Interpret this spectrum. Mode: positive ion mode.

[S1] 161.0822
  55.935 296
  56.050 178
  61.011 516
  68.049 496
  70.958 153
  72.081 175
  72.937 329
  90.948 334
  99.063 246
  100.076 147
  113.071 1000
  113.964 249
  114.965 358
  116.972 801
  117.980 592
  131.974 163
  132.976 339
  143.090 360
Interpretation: Best ion formula, uncertain: C8H9N4+. Much of the strong signal is not assigned to this ion. RT 1.0 min.

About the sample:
Species: Mus musculus
Acquired on: Q Exactive
Material: feces
Extract: 70% methanol
Genotype: heterozygous Baat knockout
Data set: BAAT knockout mouse metabolome
MassIVE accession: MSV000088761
